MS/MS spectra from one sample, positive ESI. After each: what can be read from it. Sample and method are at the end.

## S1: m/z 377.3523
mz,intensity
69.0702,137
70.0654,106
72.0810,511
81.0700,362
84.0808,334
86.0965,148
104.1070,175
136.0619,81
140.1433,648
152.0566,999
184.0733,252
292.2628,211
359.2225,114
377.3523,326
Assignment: Fragments with one fitting formula: 140.1433 C9H18N+, 104.1070 C5H14NO+, 86.0965 C5H12N+, 84.0808 C5H10N+, 81.0700 C6H9+, 72.0810 C4H10N+, 70.0654 C4H8N+, 69.0702 C5H9+. Retention 2.2 min.

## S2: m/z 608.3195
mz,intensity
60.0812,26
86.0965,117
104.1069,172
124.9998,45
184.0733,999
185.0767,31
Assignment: Best ion formula, uncertain: C28H51NO11P+. This ion alone may not settle the call. Retention 2.2 min.
Peak formulas, by exact mass: 86.0965 C5H12N+ | 104.1069 C5H14NO+ | 124.9998 C2H6O4P+ | 184.0733 C5H15NO4P+

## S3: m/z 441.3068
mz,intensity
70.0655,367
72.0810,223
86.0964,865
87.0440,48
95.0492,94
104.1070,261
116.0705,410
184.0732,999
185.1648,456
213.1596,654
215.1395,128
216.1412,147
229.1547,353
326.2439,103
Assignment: Fragments with one fitting formula: 116.0705 C5H10NO2+, 104.1070 C5H14NO+, 95.0492 C6H7O+, 86.0964 C5H12N+, 72.0810 C4H10N+, 70.0655 C4H8N+. Retention 2.2 min.

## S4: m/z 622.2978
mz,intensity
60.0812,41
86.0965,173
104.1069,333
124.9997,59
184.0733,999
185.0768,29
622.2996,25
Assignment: Fragments with one fitting formula: 104.1069 C5H14NO+, 86.0965 C5H12N+. Ranked ion formulas (unconfirmed): C33H45NNaO9+ 0.25. Retention 2.3 min.

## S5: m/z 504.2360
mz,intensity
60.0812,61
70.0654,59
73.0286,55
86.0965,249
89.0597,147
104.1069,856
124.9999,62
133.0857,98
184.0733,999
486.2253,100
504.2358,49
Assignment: Losses from the precursor: H2O to 486.2253. Ranked ion formulas (unconfirmed): C30H34NO6+ 0.70; C28H35NNaO6+ 0.15. If C30H34NO6+: main product ions: 486.2253 C30H32NO5+, 104.1069 C5H14NO+, 86.0965 C5H12N+, 73.0286 C3H5O2+, 70.0654 C4H8N+, 60.0812 C3H10N+. Retention 2.3 min.

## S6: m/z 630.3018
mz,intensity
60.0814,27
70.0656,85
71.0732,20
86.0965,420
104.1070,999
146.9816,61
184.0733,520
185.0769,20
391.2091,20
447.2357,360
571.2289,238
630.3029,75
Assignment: C28H50NNaO11P+; most likely C28H50NO11P as [M+Na]+. No structure assigned. Retention 2.3 min.
Candidates for C28H50NO11P [M+Na]+, with the chance of each: 2-(prostaglandin G2)-glycero-3-phosphocholine, CCCCCC(C=CC1C2CC(OO2)C1CC=CCCCC(=O)OC(CO)COP(=O)([O-])OCC[N+](C)(C)C)OO, p=0.09 | CCCCCC(O)C=CC1C(O)CC(O)C1CC=CCC(=O)OC(COC(C)=O)COP(=O)([O-])OCC[N+](C)(C)C, p=0.03 | not listed, p=0.88
Peak formulas, by exact mass: 70.0656 C4H8N+ | 86.0965 C5H12N+ | 104.1070 C5H14NO+ | 146.9816 C2H5NaO4P+ | 571.2289 C25H41NaO11P+ | 630.3029 C28H50NNaO11P+ precursor

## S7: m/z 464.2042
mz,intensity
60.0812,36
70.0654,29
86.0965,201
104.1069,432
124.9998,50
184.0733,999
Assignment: Fragments with one fitting formula: 104.1069 C5H14NO+, 86.0965 C5H12N+. Ranked ion formulas (unconfirmed): C25H31NNaO6+ 0.39. Retention 2.3 min.

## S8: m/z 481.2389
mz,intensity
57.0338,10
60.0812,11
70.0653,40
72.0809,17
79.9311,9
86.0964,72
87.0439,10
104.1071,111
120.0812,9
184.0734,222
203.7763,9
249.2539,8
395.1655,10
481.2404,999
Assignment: Fragments with one fitting formula: 104.1071 C5H14NO+, 86.0964 C5H12N+, 72.0809 C4H10N+, 70.0653 C4H8N+, 60.0812 C3H10N+. Retention 2.3 min.

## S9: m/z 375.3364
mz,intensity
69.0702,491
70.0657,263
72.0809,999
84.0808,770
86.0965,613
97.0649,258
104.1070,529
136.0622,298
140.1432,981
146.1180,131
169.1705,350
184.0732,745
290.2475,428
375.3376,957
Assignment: Ranked ion formulas (unconfirmed): C24H43N2O+ 0.65. If right, neutral C24H42N2O, [M+H]+. If C24H43N2O+: assigned ions: 290.2475 C19H32NO+, 169.1705 C10H21N2+, 140.1432 C9H18N+, 104.1070 C5H14NO+, 97.0649 C6H9O+, 86.0965 C5H12N+, 84.0808 C5H10N+, 72.0809 C4H10N+, 70.0657 C4H8N+, 69.0702 C5H9+. Retention 2.4 min.

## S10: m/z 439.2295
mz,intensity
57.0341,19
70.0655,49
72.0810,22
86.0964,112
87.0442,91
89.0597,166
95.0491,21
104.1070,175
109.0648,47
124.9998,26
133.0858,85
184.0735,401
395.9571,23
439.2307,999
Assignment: Fragments with one fitting formula: 104.1070 C5H14NO+, 89.0597 C4H9O2+, 87.0442 C4H7O2+, 86.0964 C5H12N+, 72.0810 C4H10N+, 70.0655 C4H8N+. Retention 2.4 min.

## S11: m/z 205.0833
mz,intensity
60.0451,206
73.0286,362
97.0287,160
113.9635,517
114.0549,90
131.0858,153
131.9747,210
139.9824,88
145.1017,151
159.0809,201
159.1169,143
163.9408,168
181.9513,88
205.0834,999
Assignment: The ion is C10H14NaO3+. This ion alone may not settle the call. Retention 2.4 min.

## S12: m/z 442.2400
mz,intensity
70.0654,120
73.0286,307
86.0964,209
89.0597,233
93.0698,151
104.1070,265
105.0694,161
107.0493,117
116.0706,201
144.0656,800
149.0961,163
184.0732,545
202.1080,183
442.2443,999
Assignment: Fragments with one fitting formula: 144.0656 C6H10NO3+, 116.0706 C5H10NO2+, 107.0493 C7H7O+, 105.0694 C8H9+, 104.1070 C5H14NO+, 93.0698 C7H9+, 89.0597 C4H9O2+, 86.0964 C5H12N+, 73.0286 C3H5O2+, 70.0654 C4H8N+. Retention 2.4 min.

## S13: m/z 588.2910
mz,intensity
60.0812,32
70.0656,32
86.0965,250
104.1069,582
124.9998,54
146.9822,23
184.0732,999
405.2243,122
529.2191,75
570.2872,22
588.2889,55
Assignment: Best ion formula, uncertain: C28H47NO10P+. Retention 2.4 min.
Peak formulas, by exact mass: 86.0965 C5H12N+ | 104.1069 C5H14NO+ | 124.9998 C2H6O4P+ | 184.0732 C5H15NO4P+ | 405.2243 C16H38O9P+ | 529.2191 C25H38O10P+ | 588.2889 C28H47NO10P+ precursor

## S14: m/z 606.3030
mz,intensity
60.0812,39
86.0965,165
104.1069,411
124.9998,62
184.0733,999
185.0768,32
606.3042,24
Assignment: Best ion formula, uncertain: C28H49NO11P+. Retention 2.4 min.
Peak formulas, by exact mass: 86.0965 C5H12N+ | 104.1069 C5H14NO+ | 124.9998 C2H6O4P+ | 184.0733 C5H15NO4P+ | 606.3042 C28H49NO11P+ precursor

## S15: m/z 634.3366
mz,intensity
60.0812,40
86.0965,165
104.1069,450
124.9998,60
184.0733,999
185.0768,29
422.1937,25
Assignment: Best ion formula, uncertain: C30H53NO11P+. Retention 2.5 min.
Peak formulas, by exact mass: 60.0812 C3H10N+ | 86.0965 C5H12N+ | 104.1069 C5H14NO+ | 124.9998 C2H6O4P+ | 184.0733 C5H15NO4P+

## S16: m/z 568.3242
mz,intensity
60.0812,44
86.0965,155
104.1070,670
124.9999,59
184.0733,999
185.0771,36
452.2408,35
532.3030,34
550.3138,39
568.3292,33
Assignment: A weak lead: PC 18:1;O2, C26H50NO10P, [M+H]+. Retention 2.5 min.
Peak formulas, by exact mass: 60.0812 C3H10N+ | 86.0965 C5H12N+ | 104.1070 C5H14NO+ | 124.9999 C2H6O4P+ | 184.0733 C5H15NO4P+ | 568.3292 C26H51NO10P+ precursor

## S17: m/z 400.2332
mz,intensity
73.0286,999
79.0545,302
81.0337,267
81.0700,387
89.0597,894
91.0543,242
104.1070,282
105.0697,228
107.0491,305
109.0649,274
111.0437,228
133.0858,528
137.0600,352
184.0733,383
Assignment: Ranked ion formulas (unconfirmed): C20H34NO7+ 0.78. If C20H34NO7+: main product ions: 137.0600 C8H9O2+, 133.0858 C6H13O3+, 111.0437 C6H7O2+, 109.0649 C7H9O+, 107.0491 C7H7O+, 105.0697 C8H9+, 91.0543 C7H7+, 89.0597 C4H9O2+, 81.0700 C6H9+, 81.0337 C5H5O+, 79.0545 C6H7+, 73.0286 C3H5O2+. Retention 2.5 min.

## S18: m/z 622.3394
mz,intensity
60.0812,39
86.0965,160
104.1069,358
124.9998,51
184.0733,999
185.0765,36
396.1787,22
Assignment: Fragments with one fitting formula: 104.1069 C5H14NO+, 86.0965 C5H12N+. Retention 2.5 min.

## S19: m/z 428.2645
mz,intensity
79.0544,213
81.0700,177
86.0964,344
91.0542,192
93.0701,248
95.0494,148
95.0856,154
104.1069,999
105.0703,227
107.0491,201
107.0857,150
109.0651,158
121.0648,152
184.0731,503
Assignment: Fragments with one fitting formula: 109.0651 C7H9O+, 107.0857 C8H11+, 105.0703 C8H9+, 104.1069 C5H14NO+, 95.0856 C7H11+, 95.0494 C6H7O+, 93.0701 C7H9+, 91.0542 C7H7+, 86.0964 C5H12N+, 81.0700 C6H9+, 79.0544 C6H7+. Retention 2.5 min.

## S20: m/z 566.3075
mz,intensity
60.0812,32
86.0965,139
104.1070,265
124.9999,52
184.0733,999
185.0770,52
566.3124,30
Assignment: Fragments with one fitting formula: 104.1070 C5H14NO+, 86.0965 C5H12N+. Retention 2.5 min.

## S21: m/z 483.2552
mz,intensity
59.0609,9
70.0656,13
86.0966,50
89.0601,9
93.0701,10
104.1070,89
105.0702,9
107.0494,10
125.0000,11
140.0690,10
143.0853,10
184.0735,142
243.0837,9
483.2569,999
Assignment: Fragments with one fitting formula: 143.0853 C11H11+, 107.0494 C7H7O+, 105.0702 C8H9+, 104.1070 C5H14NO+, 93.0701 C7H9+, 89.0601 C4H9O2+, 86.0966 C5H12N+, 70.0656 C4H8N+, 59.0609 C2H7N2+. Retention 2.5 min.

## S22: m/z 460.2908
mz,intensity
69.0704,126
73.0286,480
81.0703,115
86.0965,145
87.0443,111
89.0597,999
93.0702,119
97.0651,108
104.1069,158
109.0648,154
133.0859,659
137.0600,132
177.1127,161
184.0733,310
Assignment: Ranked ion formulas (unconfirmed): C23H42NO8+ 0.66. If C23H42NO8+: assigned ions: 177.1127 C8H17O4+, 137.0600 C8H9O2+, 133.0859 C6H13O3+, 109.0648 C7H9O+, 97.0651 C6H9O+, 93.0702 C7H9+, 89.0597 C4H9O2+, 87.0443 C4H7O2+, 81.0703 C6H9+, 73.0286 C3H5O2+, 69.0704 C5H9+. Retention 2.5 min.

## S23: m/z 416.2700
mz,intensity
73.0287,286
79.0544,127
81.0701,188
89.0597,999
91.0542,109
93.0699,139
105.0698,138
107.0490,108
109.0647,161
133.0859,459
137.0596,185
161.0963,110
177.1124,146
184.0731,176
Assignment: Fragments with one fitting formula: 105.0698 C8H9+, 93.0699 C7H9+, 91.0542 C7H7+, 89.0597 C4H9O2+, 81.0701 C6H9+, 79.0544 C6H7+, 73.0287 C3H5O2+. Retention 2.6 min.

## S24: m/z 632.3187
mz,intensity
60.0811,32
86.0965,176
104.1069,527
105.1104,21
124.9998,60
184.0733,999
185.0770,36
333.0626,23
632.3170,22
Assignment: Best ion formula, uncertain: C28H52NNaO11P+. This ion alone may not settle the call. Retention 2.6 min.
Peak formulas, by exact mass: 86.0965 C5H12N+ | 104.1069 C5H14NO+ | 632.3170 C28H52NNaO11P+ precursor

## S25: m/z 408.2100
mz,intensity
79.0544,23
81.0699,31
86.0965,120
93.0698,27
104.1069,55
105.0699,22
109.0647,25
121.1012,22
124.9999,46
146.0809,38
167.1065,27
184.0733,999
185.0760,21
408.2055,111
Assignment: Fragments with one fitting formula: 104.1069 C5H14NO+, 86.0965 C5H12N+. Retention 2.6 min.

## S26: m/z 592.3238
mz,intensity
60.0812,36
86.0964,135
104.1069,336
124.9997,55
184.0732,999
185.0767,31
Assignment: Tentatively 2-(prostaglandin H2)-glycero-3-phosphocholine, CCCCCC(O)C=CC1C2CC(OO2)C1CC=CCCCC(=O)OC(CO)COP(=O)([O-])OCC[N+](C)(C)C or a related isomer (C28H50NO10P, [M+H]+). Class: Fatty Acyls. Retention 2.6 min.
Candidates for C28H50NO10P [M+H]+, with the chance of each: 2-(prostaglandin H2)-glycero-3-phosphocholine, CCCCCC(O)C=CC1C2CC(OO2)C1CC=CCCCC(=O)OC(CO)COP(=O)([O-])OCC[N+](C)(C)C, p=0.16 | 2-(prostaglandin E2)-glycero-3-phosphocholine, CCCCCC(O)C=CC1C(O)CC(=O)C1CC=CCCCC(=O)OC(CO)COP(=O)([O-])OCC[N+](C)(C)C, p=0.12 | not listed, p=0.72
Peak formulas, by exact mass: 86.0964 C5H12N+ | 104.1069 C5H14NO+ | 124.9997 C2H6O4P+ | 184.0732 C5H15NO4P+

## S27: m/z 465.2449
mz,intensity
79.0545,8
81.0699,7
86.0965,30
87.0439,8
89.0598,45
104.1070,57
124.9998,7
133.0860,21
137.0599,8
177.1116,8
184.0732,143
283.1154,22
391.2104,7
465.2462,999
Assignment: Fragments with one fitting formula: 133.0860 C6H13O3+, 104.1070 C5H14NO+, 89.0598 C4H9O2+, 87.0439 C4H7O2+, 86.0965 C5H12N+, 79.0545 C6H7+. Retention 2.6 min.

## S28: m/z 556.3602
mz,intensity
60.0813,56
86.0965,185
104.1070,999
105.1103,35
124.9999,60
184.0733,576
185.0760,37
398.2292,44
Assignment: A weak lead: LPC 18:0;O2, C26H54NO9P, [M+H]+. Retention 2.7 min.
Peak formulas, by exact mass: 60.0813 C3H10N+ | 86.0965 C5H12N+ | 104.1070 C5H14NO+ | 124.9999 C2H6O4P+ | 184.0733 C5H15NO4P+ | 398.2292 C17H37NO7P+

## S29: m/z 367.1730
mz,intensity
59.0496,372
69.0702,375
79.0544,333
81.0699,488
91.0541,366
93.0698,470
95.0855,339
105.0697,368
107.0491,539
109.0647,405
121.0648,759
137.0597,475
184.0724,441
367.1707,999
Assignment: Fragments with one fitting formula: 105.0697 C8H9+, 95.0855 C7H11+, 93.0698 C7H9+, 91.0541 C7H7+, 81.0699 C6H9+, 79.0544 C6H7+, 69.0702 C5H9+, 59.0496 C3H7O+. Retention 2.7 min.

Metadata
Source given for the study: environmental samples
Instrument: Q Exactive
Preparation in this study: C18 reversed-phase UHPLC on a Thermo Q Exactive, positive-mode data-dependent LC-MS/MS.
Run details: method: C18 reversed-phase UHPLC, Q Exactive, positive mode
Project: EMP 500 Metabolomics
